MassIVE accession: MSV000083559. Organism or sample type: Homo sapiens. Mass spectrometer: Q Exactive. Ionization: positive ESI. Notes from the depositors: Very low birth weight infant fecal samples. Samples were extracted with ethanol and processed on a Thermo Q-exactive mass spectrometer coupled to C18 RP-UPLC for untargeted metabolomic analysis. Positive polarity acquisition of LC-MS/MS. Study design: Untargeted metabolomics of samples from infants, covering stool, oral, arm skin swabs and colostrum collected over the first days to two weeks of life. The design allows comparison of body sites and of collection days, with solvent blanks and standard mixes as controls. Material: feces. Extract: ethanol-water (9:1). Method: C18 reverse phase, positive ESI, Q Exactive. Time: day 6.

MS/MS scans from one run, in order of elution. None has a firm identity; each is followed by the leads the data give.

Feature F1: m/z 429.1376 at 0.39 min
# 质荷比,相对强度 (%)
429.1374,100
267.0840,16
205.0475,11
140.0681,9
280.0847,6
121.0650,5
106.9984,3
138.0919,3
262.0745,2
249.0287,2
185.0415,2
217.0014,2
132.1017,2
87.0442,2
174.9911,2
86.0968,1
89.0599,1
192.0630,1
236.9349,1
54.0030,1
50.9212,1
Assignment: [M+Na]+ of C17H26O11; a weak lead is COc1cc(C(O)C(O)CO)cc(OC)c1OC1OC(CO)C(O)C(O)C1O or something close to it. A better scan would help confirm this. (p = 0.59).
Annotated peaks: 429.1374 = C17H26NaO11+ precursor; 267.0840 = C11H16NaO6+; 205.0475 = C9H10NaO4+; 185.0415 = C6H10NaO5+; 121.0650 = C8H9O+; 106.9984 = C2H3O5+; 89.0599 = C4H9O2+; 87.0442 = C4H7O2+
Chance of each structure for C17H26O11 [M+Na]+: COc1cc(C(O)C(O)CO)cc(OC)c1OC1OC(CO)C(O)C(O)C1O, p=0.59; not listed, p=0.41

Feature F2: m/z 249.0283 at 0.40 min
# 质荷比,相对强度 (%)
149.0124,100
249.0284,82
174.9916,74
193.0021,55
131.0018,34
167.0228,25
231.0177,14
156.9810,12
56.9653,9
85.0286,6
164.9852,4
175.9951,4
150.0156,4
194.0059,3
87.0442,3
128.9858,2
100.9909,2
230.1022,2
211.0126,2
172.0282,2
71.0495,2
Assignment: Likely metal adduct ion. (p = 0.68)

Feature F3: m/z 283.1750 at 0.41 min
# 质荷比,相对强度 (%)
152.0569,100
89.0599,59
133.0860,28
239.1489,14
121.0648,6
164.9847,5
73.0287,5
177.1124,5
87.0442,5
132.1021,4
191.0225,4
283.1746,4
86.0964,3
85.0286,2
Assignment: Ion formula C12H27O7+; adduct and structure open. May be an in-source fragment. Some main peaks are unassigned, so the spectrum may be mixed.

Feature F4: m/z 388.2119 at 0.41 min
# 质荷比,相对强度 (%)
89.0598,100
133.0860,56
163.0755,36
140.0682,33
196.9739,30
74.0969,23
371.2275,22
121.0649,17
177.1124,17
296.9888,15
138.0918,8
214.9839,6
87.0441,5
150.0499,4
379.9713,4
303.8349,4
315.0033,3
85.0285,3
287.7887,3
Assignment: Ion formula probably C22H30NO5+. (p = 0.64).
Annotated peaks: 163.0755 = C10H11O2+; 138.0918 = C8H12NO+; 121.0649 = C8H9O+; 87.0441 = C4H7O2+; 74.0969 = C4H12N+

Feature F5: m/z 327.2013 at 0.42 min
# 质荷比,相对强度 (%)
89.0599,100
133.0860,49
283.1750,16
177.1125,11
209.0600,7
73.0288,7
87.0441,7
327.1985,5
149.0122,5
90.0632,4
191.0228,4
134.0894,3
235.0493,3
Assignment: Tentatively heptaethylene glycol, OCCOCCOCCOCCOCCOCCOCCO (C14H30O8, [M+H]+). Class: Organooxygen compounds. (p = 0.58).
Annotated peaks: 327.1985 = C14H31O8+ precursor; 283.1750 = C12H27O7+ (loss of C2H4O); 177.1125 = C8H17O4+; 133.0860 = C6H13O3+; 89.0599 = C4H9O2+; 87.0441 = C4H7O2+; 73.0288 = C3H5O2+
Chance of each structure for C14H30O8 [M+H]+: heptaethylene glycol, OCCOCCOCCOCCOCCOCCOCCO, p=0.58; not listed, p=0.42

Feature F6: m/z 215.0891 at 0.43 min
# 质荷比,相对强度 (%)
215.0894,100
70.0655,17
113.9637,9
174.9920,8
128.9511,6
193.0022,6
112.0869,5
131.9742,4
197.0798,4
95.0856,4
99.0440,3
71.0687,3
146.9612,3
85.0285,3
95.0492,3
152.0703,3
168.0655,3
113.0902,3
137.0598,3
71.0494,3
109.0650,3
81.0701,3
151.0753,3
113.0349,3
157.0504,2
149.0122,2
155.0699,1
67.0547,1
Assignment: Small ions: 112.0869 C5H10N3+, 71.0494 C4H7O+, 70.0655 C4H8N+. Commonly read as 70.0655 (proline immonium), though other structures fit.

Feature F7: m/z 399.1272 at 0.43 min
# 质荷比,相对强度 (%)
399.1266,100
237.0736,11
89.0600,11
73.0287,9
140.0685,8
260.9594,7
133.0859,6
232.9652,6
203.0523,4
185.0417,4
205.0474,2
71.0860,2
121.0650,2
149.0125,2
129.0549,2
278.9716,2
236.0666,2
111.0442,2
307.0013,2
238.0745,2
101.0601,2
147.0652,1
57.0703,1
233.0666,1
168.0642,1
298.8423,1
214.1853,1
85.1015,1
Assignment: Likely formula C16H24O10 ([M+Na]+, ion C16H24NaO10+). A better scan would help confirm this. (p = 0.90).
Annotated peaks: 399.1266 = C16H24NaO10+ precursor; 237.0736 = C10H14NaO5+; 236.0666 = C10H13NaO5+•; 233.0666 = C9H13O7+; 205.0474 = C9H10NaO4+; 203.0523 = C6H12NaO6+; 185.0417 = C6H10NaO5+; 147.0652 = C6H11O4+; 133.0859 = C6H13O3+; 129.0549 = C6H9O3+; 121.0650 = C8H9O+; 111.0442 = C6H7O2+; 101.0601 = C5H9O2+; 89.0600 = C4H9O2+; 85.1015 = C6H13+; 73.0287 = C3H5O2+; 71.0860 = C5H11+; 57.0703 = C4H9+

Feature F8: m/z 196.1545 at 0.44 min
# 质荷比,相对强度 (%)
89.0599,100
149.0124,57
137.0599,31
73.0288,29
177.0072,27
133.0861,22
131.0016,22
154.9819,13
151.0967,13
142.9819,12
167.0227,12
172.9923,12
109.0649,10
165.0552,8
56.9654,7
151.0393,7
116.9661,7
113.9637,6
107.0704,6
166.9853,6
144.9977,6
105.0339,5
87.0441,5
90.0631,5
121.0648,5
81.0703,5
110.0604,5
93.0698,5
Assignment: Tentatively 2-[2-(2-Ethoxyethoxy)ethoxy]ethanol, CCOCCOCCOCCO (C8H18O4, [M+NH4]+).

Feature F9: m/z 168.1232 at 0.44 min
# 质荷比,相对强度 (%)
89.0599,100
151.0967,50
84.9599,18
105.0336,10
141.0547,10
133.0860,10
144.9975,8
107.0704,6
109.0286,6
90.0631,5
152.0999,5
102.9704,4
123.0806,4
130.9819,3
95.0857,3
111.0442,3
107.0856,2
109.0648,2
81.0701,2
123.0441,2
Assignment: [M+NH4]+ of C6H14O4, probably Triethylene glycol, OCCOCCOCCO. Class: Organooxygen compounds. (p = 0.79).
Annotated peaks: 151.0967 = C6H15O4+ (loss of NH3); 133.0860 = C6H13O3+ (loss of H2O + NH3); 107.0704 = C4H11O3+ from *OCCOCCO; 89.0599 = C4H9O2+ from *CCOCCO
Chance of each structure for C6H14O4 [M+NH4]+: Triethylene glycol, OCCOCCOCCO, p=0.79; not listed, p=0.21

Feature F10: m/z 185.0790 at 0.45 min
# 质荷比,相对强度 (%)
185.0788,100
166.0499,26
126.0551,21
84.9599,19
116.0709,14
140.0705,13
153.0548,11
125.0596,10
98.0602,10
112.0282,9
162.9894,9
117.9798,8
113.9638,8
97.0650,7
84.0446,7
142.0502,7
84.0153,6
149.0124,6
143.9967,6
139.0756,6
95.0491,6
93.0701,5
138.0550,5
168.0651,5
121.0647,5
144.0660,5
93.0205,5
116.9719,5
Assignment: Small ions: 144.0660 C6H10NO3+, 142.0502 C6H8NO3+, 116.0709 C5H10NO2+.

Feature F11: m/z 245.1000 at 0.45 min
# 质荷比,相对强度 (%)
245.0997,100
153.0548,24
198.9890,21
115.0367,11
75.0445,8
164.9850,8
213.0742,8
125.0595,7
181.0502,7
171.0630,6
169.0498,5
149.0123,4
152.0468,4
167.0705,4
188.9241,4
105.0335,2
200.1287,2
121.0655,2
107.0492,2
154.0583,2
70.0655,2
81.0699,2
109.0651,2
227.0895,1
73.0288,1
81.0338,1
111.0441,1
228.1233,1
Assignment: Likely formula C9H18O6 ([M+Na]+, ion C9H18NaO6+). Another ion of the same compound would help confirm this. (p = 0.89).
Annotated peaks: 245.0997 = C9H18NaO6+ precursor; 227.0895 = C9H16NaO5+ (loss of H2O); 213.0742 = C8H14NaO5+ (loss of CH4O); 171.0630 = C6H12NaO4+ (loss of C3H6O2); 167.0705 = C9H11O3+ (loss of H7NaO3); 153.0548 = C8H9O3+ (loss of CH9NaO3); 125.0595 = C7H9O2+; 121.0655 = C8H9O+; 115.0367 = C3H8NaO3+; 111.0441 = C6H7O2+; 109.0651 = C7H9O+; 107.0492 = C7H7O+; 105.0335 = C7H5O+; 81.0699 = C6H9+; 81.0338 = C5H5O+; 75.0445 = C3H7O2+; 73.0288 = C3H5O2+

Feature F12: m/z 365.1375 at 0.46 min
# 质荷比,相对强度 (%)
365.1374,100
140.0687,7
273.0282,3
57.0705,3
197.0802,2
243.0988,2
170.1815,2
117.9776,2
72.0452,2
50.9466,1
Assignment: Ion formula probably C20H22NaO5+. A better scan would help confirm this.

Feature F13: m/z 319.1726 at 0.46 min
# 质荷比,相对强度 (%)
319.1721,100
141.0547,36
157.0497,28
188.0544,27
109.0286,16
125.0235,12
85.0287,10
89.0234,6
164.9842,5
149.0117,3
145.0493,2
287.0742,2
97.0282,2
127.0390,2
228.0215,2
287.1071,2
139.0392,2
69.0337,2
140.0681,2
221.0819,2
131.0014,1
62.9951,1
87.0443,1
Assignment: Small ions: 109.0286 C6H5O2+, 89.0234 C3H5O3+, 85.0287 C4H5O2+.

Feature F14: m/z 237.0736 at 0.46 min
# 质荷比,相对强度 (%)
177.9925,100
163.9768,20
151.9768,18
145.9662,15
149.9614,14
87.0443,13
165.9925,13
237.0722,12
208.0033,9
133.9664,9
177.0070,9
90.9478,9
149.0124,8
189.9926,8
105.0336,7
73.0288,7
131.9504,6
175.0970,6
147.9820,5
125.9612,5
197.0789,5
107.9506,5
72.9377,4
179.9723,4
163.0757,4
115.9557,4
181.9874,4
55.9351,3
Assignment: Ion formula probably C10H14NaO5+. Another ion of the same compound would help confirm this. Some main peaks are unassigned, so the spectrum may be mixed.

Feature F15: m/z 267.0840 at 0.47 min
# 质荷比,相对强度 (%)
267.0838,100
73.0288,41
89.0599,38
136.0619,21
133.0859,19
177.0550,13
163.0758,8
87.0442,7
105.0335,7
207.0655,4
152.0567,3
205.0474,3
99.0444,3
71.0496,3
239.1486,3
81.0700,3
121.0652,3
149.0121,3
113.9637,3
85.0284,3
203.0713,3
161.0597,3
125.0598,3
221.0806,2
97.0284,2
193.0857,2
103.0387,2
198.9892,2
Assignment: Ion formula probably C11H16NaO6+. A better scan would help confirm this. (p = 0.74).
Annotated peaks: 267.0838 = C11H16NaO6+ precursor; 207.0655 = C11H11O4+ (loss of H5NaO2); 205.0474 = C9H10NaO4+ (loss of C2H6O2); 193.0857 = C11H13O3+ (loss of H3NaO3); 177.0550 = C10H9O3+ (loss of CH7NaO3); 163.0758 = C10H11O2+; 161.0597 = C10H9O2+; 133.0859 = C6H13O3+; 125.0598 = C7H9O2+; 121.0652 = C8H9O+; 105.0335 = C7H5O+; 103.0387 = C4H7O3+; 99.0444 = C5H7O2+; 97.0284 = C5H5O2+; 89.0599 = C4H9O2+; 87.0442 = C4H7O2+; 85.0284 = C4H5O2+; 81.0700 = C6H9+; 73.0288 = C3H5O2+; 71.0496 = C4H7O+

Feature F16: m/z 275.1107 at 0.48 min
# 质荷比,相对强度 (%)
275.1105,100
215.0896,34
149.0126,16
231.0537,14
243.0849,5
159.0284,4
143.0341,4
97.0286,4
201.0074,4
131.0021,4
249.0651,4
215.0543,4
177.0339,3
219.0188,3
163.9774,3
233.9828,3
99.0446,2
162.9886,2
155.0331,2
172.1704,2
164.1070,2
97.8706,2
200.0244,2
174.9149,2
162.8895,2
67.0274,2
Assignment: Ion formula C10H20NaO7+; adduct and structure open. A better scan would help confirm this.

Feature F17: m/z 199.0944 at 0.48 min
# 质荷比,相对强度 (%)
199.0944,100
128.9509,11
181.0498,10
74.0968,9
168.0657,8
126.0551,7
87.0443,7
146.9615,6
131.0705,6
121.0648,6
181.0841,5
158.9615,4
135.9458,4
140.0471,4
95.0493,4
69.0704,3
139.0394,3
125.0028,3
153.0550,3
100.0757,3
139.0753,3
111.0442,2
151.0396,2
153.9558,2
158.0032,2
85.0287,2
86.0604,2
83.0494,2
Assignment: Likely formula C8H16O4 ([M+Na]+, ion C8H16NaO4+).

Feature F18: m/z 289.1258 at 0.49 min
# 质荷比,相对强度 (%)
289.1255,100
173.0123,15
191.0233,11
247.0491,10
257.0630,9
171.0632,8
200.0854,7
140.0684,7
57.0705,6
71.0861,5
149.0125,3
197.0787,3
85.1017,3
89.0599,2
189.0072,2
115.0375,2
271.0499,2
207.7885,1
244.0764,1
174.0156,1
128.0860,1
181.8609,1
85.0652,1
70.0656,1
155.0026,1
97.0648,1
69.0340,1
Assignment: Ion formula C11H22NaO7+; adduct and structure open. Another ion of the same compound would help confirm this.

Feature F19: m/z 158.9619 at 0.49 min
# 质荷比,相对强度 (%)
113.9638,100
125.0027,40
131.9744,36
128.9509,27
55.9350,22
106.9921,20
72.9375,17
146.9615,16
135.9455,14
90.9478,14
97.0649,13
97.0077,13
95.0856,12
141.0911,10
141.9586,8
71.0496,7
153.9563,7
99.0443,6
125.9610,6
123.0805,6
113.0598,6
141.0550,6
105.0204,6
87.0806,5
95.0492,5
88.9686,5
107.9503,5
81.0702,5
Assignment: Likely inorganic or metal-containing ion. (p = 0.80)
